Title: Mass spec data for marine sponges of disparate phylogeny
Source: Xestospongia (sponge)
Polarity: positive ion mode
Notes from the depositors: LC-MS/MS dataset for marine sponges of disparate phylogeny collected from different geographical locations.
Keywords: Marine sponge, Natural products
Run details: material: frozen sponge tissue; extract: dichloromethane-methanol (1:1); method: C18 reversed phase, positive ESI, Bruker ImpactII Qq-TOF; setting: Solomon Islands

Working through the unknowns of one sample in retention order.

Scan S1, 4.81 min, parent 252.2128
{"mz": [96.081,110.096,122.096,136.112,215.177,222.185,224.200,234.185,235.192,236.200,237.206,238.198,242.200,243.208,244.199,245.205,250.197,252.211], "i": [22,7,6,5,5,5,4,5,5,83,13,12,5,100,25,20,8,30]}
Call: Unknown.

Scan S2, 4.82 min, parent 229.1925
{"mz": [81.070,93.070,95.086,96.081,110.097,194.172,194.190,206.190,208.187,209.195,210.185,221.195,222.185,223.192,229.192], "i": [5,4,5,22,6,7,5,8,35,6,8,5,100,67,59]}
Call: Low-mass fragments fit 110.097 C7H12N+, 96.081 C6H10N+, 95.086 C7H11+.

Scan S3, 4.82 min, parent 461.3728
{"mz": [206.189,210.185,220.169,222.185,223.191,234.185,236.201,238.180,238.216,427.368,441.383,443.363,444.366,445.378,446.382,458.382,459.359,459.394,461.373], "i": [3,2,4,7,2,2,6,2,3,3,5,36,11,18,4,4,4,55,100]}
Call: Ion C28H49N2O3+, likely [M+H]+ of C28H48N2O3; structure open.

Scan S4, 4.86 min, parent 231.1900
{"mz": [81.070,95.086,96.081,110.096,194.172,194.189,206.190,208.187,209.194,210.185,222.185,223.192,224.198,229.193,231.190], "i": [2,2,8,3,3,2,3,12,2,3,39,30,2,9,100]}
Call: No confident match or formula.

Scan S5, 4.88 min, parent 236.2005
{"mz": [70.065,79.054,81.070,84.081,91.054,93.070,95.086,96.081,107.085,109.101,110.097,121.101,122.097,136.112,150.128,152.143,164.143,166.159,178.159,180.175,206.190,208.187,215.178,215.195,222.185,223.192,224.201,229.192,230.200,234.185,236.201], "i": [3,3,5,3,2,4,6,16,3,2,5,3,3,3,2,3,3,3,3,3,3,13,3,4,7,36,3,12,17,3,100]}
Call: Ion C15H26NO+, likely [M+H]+ of C15H25NO; structure open. Estimated probability 0.78.
Peak assignments: 236.201: precursor; 222.185: C14H24NO+ (CH2 lost); 206.190: C14H24N+ (CH2O lost); 180.175: C12H22N+ (C3H4O lost); 178.159: C12H20N+ (C3H6O lost); 166.159: C11H20N+ (C4H6O lost); 164.143: C11H18N+ (C4H8O lost); 152.143: C10H18N+ (C5H8O lost); 150.128: C10H16N+ (C5H10O lost); 136.112: C9H14N+ (C6H12O lost); 122.097: C8H12N+ (C7H14O lost); 121.101: C9H13+ (C6H13NO lost); 110.097: C7H12N+ (C8H14O lost); 109.101: C8H13+ (C7H13NO lost); 107.085: C8H11+ (C7H15NO lost); 96.081: C6H10N+ (C9H16O lost); 95.086: C7H11+ (C8H15NO lost); 93.070: C7H9+ (C8H17NO lost); 91.054: C7H7+ (C8H19NO lost); 84.081: C5H10N+ (C10H16O lost); 81.070: C6H9+ (C9H17NO lost); 79.054: C6H7+ (C9H19NO lost); 70.065: C4H8N+ (C11H18O lost)

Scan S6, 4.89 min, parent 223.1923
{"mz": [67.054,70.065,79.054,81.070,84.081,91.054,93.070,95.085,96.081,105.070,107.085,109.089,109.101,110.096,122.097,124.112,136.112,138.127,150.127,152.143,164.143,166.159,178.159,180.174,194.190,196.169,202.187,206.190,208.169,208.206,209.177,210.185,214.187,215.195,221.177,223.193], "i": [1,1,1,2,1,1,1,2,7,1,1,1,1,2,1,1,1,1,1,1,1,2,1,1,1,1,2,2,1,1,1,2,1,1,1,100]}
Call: Low-mass fragments fit 166.159 C11H20N+, 164.143 C11H18N+, 152.143 C10H18N+, 150.127 C10H16N+, 138.127 C9H16N+, 136.112 C9H14N+, 124.112 C8H14N+, 122.097 C8H12N+, 110.096 C7H12N+, 96.081 C6H10N+, 84.081 C5H10N+, 70.065 C4H8N+. Often a marker: 84.081 (lysine or pipecolate immonium); isomers are possible. Candidate ion formulas, none certain: C12H23N4+ (score 0.09, explains 76%).

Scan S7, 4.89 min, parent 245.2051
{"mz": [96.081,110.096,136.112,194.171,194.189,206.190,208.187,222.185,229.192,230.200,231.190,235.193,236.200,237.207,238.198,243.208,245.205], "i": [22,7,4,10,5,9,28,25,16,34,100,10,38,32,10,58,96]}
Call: No annotation.

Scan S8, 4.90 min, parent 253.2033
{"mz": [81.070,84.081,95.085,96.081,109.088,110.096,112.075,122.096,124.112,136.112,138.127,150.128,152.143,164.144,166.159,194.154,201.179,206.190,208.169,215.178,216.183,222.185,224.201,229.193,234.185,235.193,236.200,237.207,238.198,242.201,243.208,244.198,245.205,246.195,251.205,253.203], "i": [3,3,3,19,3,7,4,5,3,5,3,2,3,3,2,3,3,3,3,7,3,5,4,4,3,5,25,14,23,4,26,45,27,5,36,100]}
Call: Losses from the precursor: H2O to 235.193. Low-mass fragments fit 166.159 C11H20N+, 164.144 C11H18N+, 152.143 C10H18N+, 150.128 C10H16N+, 138.127 C9H16N+, 136.112 C9H14N+, 124.112 C8H14N+, 122.096 C8H12N+, 110.096 C7H12N+, 96.081 C6H10N+, 84.081 C5H10N+.

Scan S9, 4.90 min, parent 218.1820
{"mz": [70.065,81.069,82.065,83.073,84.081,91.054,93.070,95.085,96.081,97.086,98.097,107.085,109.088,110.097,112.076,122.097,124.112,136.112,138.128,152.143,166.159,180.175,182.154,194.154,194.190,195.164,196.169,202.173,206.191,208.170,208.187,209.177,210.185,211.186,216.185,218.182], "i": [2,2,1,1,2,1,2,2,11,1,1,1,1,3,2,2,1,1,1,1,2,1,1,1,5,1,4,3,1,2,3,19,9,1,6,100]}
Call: Not annotated.

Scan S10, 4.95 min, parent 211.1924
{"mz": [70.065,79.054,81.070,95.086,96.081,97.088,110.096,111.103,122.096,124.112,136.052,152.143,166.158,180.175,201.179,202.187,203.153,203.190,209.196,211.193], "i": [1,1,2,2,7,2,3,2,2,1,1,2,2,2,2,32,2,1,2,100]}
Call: Low-mass fragments fit 110.096 C7H12N+, 96.081 C6H10N+.

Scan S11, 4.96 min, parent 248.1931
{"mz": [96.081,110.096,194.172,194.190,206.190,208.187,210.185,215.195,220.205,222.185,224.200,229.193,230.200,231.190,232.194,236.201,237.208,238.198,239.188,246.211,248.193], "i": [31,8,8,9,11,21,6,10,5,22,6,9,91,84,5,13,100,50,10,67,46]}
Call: Unassigned.

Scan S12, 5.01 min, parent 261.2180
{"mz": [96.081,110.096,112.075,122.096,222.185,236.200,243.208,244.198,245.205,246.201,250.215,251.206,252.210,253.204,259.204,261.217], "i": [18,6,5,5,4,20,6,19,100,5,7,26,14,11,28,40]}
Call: Unassigned.

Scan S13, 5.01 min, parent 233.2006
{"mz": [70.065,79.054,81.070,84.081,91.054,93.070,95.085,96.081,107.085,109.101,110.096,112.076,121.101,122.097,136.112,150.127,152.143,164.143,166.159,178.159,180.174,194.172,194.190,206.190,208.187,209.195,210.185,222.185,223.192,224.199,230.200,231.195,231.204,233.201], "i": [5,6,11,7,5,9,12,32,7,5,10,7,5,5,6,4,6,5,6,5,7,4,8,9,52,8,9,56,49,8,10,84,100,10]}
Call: Low-mass fragments fit 166.159 C11H20N+, 152.143 C10H18N+, 136.112 C9H14N+, 122.097 C8H12N+, 110.096 C7H12N+, 107.085 C8H11+, 96.081 C6H10N+, 95.085 C7H11+, 93.070 C7H9+, 91.054 C7H7+, 84.081 C5H10N+, 81.070 C6H9+, 79.054 C6H7+, 70.065 C4H8N+.

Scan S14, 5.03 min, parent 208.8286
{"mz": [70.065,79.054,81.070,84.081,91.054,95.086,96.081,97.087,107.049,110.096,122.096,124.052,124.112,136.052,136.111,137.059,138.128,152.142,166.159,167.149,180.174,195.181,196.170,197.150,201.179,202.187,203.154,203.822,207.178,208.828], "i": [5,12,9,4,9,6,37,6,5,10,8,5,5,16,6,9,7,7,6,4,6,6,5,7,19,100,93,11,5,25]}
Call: No annotation.

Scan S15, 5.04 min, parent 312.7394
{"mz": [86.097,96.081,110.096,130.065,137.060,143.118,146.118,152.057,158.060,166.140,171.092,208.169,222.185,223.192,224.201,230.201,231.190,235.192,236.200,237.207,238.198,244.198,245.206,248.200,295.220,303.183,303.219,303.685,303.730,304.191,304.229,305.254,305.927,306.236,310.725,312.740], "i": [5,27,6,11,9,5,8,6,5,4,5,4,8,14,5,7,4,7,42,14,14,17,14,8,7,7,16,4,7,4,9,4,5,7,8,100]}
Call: Low-mass fragments fit 110.096 C7H12N+, 96.081 C6H10N+, 86.097 C5H12N+.
